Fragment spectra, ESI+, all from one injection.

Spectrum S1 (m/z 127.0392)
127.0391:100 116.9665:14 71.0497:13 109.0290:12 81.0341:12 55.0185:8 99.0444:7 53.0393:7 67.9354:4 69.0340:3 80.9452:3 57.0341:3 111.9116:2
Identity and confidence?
Composition C6H7O3+; not identified further. Retention 71 s.
Annotated peaks: 53.0393 C4H5+ loss of C2H2O3; 55.0185 C3H3O+ loss of C3H4O2; 57.0341 C3H5O+ loss of C3H2O2; 69.0340 C4H5O+ loss of C2H2O2; 71.0497 C4H7O+ loss of C2O2; 81.0341 C5H5O+ loss of CH2O2; 99.0444 C5H7O2+ loss of CO; 109.0290 C6H5O2+ loss of H2O; 127.0391 precursor

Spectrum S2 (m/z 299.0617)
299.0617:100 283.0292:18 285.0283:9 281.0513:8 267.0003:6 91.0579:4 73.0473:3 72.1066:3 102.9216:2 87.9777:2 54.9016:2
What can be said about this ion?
Reads as metal adduct ion. Retention 73 s.

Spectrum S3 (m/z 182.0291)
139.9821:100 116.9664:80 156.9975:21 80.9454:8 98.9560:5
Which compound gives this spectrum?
Reads as inorganic or metal-containing ion. Retention 75 s.

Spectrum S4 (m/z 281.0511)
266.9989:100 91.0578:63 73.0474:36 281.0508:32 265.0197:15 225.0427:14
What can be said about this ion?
Reads as siloxane background ion. Retention 80 s.

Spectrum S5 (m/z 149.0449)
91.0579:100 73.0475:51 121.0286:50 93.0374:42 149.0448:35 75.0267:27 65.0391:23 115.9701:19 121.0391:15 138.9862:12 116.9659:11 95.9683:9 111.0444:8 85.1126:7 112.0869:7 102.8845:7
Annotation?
Low-mass fragments fit 111.0444 C6H7O2+. Retention 81 s.

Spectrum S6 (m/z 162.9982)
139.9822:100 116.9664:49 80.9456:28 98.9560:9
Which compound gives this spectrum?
Reads as inorganic or metal-containing ion. Retention 81 s.

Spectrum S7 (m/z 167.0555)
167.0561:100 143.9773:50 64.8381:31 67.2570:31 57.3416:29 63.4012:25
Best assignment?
Reads as inorganic or metal-containing ion. A better scan would help confirm this. Retention 82 s.

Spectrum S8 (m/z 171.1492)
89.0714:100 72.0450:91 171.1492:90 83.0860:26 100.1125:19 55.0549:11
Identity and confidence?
C9H19N2O+; most likely C9H18N2O as [M+H]+. No structure assigned. Retention 89 s.
Structure candidates for C9H18N2O [M+H]+, most likely first: 3-Cyclohexyl-1,1-dimethylurea, CN(C)C(=O)NC1CCCCC1 28%; none of these 72%
Annotated peaks: 55.0549 C4H7+; 72.0450 C3H6NO+ loss of C6H13N; 83.0860 C6H11+ loss of C3H8N2O; 89.0714 C3H9N2O+ loss of C6H10; 100.1125 C6H14N+ loss of C3H5NO; 171.1492 precursor

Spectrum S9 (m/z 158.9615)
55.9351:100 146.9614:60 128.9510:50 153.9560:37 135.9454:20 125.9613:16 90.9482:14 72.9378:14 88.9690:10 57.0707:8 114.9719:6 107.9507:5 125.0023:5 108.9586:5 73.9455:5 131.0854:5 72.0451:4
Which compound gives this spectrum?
Reads as inorganic or metal-containing ion. Retention 93 s.

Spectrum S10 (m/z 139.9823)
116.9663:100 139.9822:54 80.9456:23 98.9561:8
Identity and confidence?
Reads as inorganic or metal-containing ion. Retention 100 s.

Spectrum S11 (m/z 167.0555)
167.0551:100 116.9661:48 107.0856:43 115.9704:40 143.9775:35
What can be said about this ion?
Reads as inorganic or metal-containing ion. A better scan would help confirm this. Retention 108 s.

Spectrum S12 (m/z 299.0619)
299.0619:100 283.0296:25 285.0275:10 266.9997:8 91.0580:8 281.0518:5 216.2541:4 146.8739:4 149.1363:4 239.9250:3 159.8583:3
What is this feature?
Reads as metal adduct ion. Retention 114 s.

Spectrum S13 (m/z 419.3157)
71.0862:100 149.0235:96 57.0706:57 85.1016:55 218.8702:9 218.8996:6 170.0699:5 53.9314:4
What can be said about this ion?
C26H43O4+; most likely C26H42O4 as [M+H]+. No structure assigned. Retention 118 s.
Structure candidates for C26H42O4 [M+H]+, most likely first: Diisononyl phthalate, CC(C)CCCCCCOC(=O)c1ccccc1C(=O)OCCCCCCC(C)C 30%; Bis(3,5,5-trimethylhexyl) phthalate, CC(CCOC(=O)c1ccccc1C(=O)OCCC(C)CC(C)(C)C)CC(C)(C)C 5%; bis(2,4-dimethylheptyl) benzene-1,2-dicarboxylate, CCCC(C)CC(C)COC(=O)c1ccccc1C(=O)OCC(C)CC(C)CCC 3%; none of these 62%
Annotated peaks: 57.0706 C4H9+; 71.0862 C5H11+; 85.1016 C6H13+; 149.0235 C8H5O3+

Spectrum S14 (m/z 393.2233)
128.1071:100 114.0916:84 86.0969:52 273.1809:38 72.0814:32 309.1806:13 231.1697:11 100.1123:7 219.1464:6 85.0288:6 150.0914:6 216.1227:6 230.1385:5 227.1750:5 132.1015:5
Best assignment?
C17H33N2O8+; most likely C17H32N2O8 as [M+H]+. No structure assigned. Retention 119 s.
Annotated peaks: 72.0814 C4H10N+; 85.0288 C4H5O2+; 86.0969 C5H12N+; 100.1123 C6H14N+; 114.0916 C6H12NO+; 128.1071 C7H14NO+; 132.1015 C6H14NO2+; 150.0914 C9H12NO+; 216.1227 C10H18NO4+; 227.1750 C12H23N2O2+; 230.1385 C11H20NO4+; 273.1809 C13H25N2O4+

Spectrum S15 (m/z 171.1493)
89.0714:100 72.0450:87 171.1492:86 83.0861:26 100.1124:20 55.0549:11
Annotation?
C9H19N2O+; most likely C9H18N2O as [M+H]+. No structure assigned. Retention 120 s.
Structure candidates for C9H18N2O [M+H]+, most likely first: 3-Cyclohexyl-1,1-dimethylurea, CN(C)C(=O)NC1CCCCC1 28%; none of these 72%
Annotated peaks: 55.0549 C4H7+; 72.0450 C3H6NO+ loss of C6H13N; 83.0861 C6H11+ loss of C3H8N2O; 89.0714 C3H9N2O+ loss of C6H10; 100.1124 C6H14N+ loss of C3H5NO; 171.1492 precursor

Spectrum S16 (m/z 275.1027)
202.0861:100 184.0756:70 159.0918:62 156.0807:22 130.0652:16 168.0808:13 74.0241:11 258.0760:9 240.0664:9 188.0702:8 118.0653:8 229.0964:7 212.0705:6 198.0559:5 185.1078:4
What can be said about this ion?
Low-mass fragments fit 159.0918 C10H11N2+, 156.0807 C11H10N+, 130.0652 C9H8N+, 118.0653 C8H8N+, 74.0241 C2H4NO2+. Retention 121 s.

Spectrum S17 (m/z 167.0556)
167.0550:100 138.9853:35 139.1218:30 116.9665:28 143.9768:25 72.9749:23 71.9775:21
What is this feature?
Reads as inorganic or metal-containing ion. A better scan would help confirm this. Retention 128 s.

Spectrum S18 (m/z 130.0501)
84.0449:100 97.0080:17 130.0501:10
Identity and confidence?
C5H8NO3+; most likely C5H7NO3 as [M+H]+. No structure assigned. Retention 131 s.
Structure candidates for C5H7NO3 [M+H]+, most likely first: Pyroglutamic acid, O=C1CCC(C(=O)O)N1 32%; 4-Oxoproline, O=C1CNC(C(=O)O)C1 3%; 5-hydroxy-2,3-dihydro-1H-pyrrole-2-carboxylic acid, O=C(O)C1CC=C(O)N1 3%; none of these 62%
Annotated peaks: 84.0449 C4H6NO+ loss of CH2O2; 130.0501 precursor

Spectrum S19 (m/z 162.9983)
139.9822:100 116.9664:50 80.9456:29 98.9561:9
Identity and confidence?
Reads as inorganic or metal-containing ion. Retention 133 s.

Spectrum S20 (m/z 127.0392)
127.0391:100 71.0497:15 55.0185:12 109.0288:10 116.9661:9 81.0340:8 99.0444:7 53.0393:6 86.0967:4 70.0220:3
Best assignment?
Losses from the precursor: H2O to 109.0288, CO to 99.0444, CH2O2 to 81.0340, C2H2O3 to 53.0393. Low-mass fragments fit 109.0288 C6H5O2+, 99.0444 C5H7O2+, 81.0340 C5H5O+, 71.0497 C4H7O+. Retention 134 s.

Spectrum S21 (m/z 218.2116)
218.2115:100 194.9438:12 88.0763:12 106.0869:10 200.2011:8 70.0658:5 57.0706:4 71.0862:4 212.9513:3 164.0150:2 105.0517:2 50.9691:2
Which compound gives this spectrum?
Composition C12H28NO2+; not identified further. Retention 142 s.
Annotated peaks: 57.0706 C4H9+; 70.0658 C4H8N+; 71.0862 C5H11+; 88.0763 C4H10NO+; 106.0869 C4H12NO2+; 200.2011 C12H26NO+ loss of H2O; 218.2115 precursor

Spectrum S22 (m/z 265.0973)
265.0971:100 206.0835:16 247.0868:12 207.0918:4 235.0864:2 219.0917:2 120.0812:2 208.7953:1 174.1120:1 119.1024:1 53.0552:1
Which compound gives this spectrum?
[M+H]+ of C16H12N2O2, probably Perlolyrine, OCc1ccc(-c2nccc3c2[nH]c2ccccc23)o1. Retention 142 s.
Structure candidates for C16H12N2O2 [M+H]+, most likely first: Perlolyrine, OCc1ccc(-c2nccc3c2[nH]c2ccccc23)o1 71%; none of these 29%
Annotated peaks: 206.0835 C14H10N2+•; 207.0918 C14H11N2+ loss of C2H2O2; 219.0917 C15H11N2+ loss of CH2O2; 235.0864 C15H11N2O+ loss of CH2O; 247.0868 C16H11N2O+ loss of H2O; 265.0971 precursor

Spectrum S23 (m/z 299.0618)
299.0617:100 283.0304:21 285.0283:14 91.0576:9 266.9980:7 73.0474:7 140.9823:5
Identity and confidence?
Reads as metal adduct ion. Retention 145 s.

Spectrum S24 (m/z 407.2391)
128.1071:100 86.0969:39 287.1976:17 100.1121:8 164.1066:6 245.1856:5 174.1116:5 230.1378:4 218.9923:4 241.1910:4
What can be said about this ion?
Tentative formulas, best first: C18H35N2O8+ (score 0.55, explains 66%). If C18H35N2O8+: main product ions: 287.1976 C14H27N2O4+, 245.1856 C12H25N2O3+, 241.1910 C13H25N2O2+, 164.1066 C10H14NO+, 128.1071 C7H14NO+, 100.1121 C6H14N+, 86.0969 C5H12N+. Retention 149 s.

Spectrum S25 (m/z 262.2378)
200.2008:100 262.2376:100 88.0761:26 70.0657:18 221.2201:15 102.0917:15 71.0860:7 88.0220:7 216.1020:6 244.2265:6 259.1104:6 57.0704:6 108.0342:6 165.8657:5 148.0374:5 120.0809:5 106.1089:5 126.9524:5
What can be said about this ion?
Tentatively 2-[2-(2-hydroxyethoxy)ethyl-octylamino]ethanol, CCCCCCCCN(CCO)CCOCCO (C14H31NO3, [M+H]+). Likely class: Organonitrogen compounds. Retention 150 s.
Structure candidates for C14H31NO3 [M+H]+, most likely first: 2-[2-(2-hydroxyethoxy)ethyl-octylamino]ethanol, CCCCCCCCN(CCO)CCOCCO 68%; none of these 32%
Annotated peaks: 57.0704 C4H9+; 70.0657 C4H8N+; 71.0860 C5H11+; 88.0761 C4H10NO+; 102.0917 C5H12NO+; 200.2008 C12H26NO+ loss of C2H6O2; 262.2376 precursor

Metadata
The study covers: Botrytis cinerea, Bacillus subtilis
Mass spectrometer: Q Exactive HF
Study design: Time-course untargeted metabolomics of Botrytis cinerea monocultures and cocultures with wild-type or extracellular matrix mutant Bacillus subtilis at 6, 24 and 48 h. Cell fractions were extracted with methanol and supernatants with ethyl acetate. Botrytis was also treated with purified TasA or fengycin.
Method: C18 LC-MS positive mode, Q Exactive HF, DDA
Study: Botrytis-Bacillus - Interaction
Accession: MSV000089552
